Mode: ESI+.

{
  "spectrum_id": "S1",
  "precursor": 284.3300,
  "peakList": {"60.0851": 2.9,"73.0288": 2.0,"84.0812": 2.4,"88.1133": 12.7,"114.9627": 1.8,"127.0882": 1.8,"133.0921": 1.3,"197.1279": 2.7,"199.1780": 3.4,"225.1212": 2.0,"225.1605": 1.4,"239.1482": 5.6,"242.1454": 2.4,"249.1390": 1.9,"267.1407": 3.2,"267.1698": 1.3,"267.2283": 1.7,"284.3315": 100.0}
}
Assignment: Tentative composition C19H42N+. RT 2.6 min.

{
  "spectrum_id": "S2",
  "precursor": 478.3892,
  "peakList": {"88.1132": [99.7, "C5H14N+"],"434.2581": 5.3,"478.3895": [100.0, "C29H52NO4+ precursor"]}
}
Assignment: Ion formula C29H52NO4+; adduct and structure open. A better scan would help confirm this. (p = 0.95). RT 2.8 min.

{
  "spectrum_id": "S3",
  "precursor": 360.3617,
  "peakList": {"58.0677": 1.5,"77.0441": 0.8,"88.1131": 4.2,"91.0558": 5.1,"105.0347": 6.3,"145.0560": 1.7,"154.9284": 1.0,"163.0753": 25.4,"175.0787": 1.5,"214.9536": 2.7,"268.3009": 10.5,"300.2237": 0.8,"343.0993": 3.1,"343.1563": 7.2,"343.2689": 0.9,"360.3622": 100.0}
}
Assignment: Ion formula C25H46N+; adduct and structure open. RT 2.6 min.

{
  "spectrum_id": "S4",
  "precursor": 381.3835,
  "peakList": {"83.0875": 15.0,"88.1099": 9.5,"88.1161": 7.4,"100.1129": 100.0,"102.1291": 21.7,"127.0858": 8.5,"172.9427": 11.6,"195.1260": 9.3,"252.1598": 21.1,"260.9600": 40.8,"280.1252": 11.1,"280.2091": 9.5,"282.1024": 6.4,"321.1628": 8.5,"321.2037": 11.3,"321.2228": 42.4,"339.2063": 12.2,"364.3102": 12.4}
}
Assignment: Tentative composition C24H49N2O+. RT 2.7 min.

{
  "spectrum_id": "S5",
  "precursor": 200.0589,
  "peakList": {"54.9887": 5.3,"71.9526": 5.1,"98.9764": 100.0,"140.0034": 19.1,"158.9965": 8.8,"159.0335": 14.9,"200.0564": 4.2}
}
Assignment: Likely calcium adduct ion: CaC7H14NO3+. (p = 0.58). RT 2.6 min.

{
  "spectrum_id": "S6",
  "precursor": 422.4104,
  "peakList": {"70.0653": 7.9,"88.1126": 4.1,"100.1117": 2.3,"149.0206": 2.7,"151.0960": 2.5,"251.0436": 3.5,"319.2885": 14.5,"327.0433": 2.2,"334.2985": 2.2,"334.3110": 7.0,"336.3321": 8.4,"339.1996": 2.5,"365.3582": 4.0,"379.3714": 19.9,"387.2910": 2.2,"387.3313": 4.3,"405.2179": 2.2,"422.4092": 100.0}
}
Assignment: Low-mass fragments fit 100.1117 C6H14N+, 88.1126 C5H14N+, 70.0653 C4H8N+. Often a marker: 70.0653 (proline immonium); isomers are possible. Formula: undetermined. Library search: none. RT 2.8 min.

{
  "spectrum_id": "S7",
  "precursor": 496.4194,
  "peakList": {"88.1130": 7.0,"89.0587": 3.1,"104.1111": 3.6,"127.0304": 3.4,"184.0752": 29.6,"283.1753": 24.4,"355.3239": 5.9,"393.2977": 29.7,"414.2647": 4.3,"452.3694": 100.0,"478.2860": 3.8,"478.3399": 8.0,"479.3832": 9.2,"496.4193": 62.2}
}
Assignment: Ion formula C26H58NO7+; adduct and structure open. A better scan would help confirm this. RT 2.7 min.

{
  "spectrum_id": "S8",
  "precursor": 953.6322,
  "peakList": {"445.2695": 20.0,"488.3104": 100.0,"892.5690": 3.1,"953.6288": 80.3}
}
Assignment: Likely the lipid LPE O-18:1 (C23H48NO6P, [2M+Na]+). This ion alone may not settle the call. (p = 0.86). RT 2.9 min.

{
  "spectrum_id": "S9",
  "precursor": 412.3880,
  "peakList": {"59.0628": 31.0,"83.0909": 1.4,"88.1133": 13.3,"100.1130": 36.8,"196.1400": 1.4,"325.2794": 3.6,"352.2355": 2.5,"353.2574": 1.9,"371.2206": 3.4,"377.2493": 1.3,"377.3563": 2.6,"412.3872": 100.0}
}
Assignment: Low-mass fragments fit 100.1130 C6H14N+, 88.1133 C5H14N+. Formula: undetermined. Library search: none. RT 2.7 min.

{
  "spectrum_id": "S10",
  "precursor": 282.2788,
  "peakList": {"55.0594": 3.7,"83.0868": [4.4, "C6H11+ loss of C12H25NO"],"95.0842": 3.1,"97.1004": [3.2, "C7H13+ loss of C11H23NO"],"111.0783": 2.4,"121.0997": 2.7,"123.1185": 2.4,"149.1332": [4.4, "C11H17+ loss of C7H19NO"],"163.1552": 3.4,"180.9770": 2.3,"184.1685": 3.3,"198.1879": 3.0,"205.1978": 2.4,"247.1488": 2.7,"247.2418": [10.6, "C18H31+ loss of H2O + NH3"],"265.1606": 2.8,"265.2543": [16.2, "C18H33O+ loss of NH3"],"282.2812": [100.0, "C18H36NO+ precursor"]}
}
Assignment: Ion C18H36NO+, likely [M+H]+ of C18H35NO; structure open. (p = 0.76). RT 2.7 min.

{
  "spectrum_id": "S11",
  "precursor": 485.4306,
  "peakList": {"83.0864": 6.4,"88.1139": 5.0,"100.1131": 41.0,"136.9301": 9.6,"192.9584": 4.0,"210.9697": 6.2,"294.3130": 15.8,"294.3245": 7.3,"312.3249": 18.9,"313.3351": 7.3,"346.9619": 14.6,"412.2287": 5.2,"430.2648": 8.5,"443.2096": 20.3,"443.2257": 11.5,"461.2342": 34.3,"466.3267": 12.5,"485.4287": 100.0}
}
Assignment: Low-mass fragments fit 100.1131 C6H14N+, 83.0864 C6H11+. Formula: undetermined. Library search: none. RT 2.9 min.

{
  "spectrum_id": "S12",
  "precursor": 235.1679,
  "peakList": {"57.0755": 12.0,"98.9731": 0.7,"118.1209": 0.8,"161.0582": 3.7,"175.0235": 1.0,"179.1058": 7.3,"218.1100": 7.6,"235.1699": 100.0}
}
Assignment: Ion formula C15H23O2+; adduct and structure open. RT 2.8 min.

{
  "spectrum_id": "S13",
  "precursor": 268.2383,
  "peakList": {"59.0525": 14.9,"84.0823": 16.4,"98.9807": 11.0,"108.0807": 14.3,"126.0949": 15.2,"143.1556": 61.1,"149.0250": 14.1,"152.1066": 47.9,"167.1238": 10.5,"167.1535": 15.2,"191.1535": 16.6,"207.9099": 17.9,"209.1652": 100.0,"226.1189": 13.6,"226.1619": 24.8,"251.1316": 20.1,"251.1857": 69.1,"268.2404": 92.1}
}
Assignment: Losses from the precursor: C3H9N to 209.1652. Low-mass fragments fit 143.1556 C8H19N2+, 108.0807 C7H10N+. Formula: undetermined. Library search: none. RT 2.7 min.

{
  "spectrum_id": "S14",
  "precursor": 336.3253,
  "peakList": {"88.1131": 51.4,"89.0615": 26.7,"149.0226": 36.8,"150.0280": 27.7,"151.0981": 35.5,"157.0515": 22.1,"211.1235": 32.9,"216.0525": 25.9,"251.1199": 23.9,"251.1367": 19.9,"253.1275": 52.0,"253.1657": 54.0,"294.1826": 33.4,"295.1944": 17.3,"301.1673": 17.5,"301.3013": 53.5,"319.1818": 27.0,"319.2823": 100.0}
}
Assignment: Low-mass fragments fit 88.1131 C5H14N+. Formula: undetermined. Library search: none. RT 2.7 min.

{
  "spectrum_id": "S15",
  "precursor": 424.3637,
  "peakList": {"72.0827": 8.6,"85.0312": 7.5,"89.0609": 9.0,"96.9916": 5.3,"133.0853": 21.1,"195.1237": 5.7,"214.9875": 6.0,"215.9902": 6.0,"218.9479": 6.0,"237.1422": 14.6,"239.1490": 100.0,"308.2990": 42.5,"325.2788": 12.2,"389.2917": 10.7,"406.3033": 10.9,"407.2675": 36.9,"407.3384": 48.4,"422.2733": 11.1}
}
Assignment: Losses from the precursor: NH3 to 407.3384. Low-mass fragments fit 89.0609 C4H9O2+. Formula: undetermined. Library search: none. RT 2.9 min.

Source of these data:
Organism or sample type: Mus musculus
Material: sciatic nerve
Genotype: db/db
Health: diabetic
Enos background: +/+
Project: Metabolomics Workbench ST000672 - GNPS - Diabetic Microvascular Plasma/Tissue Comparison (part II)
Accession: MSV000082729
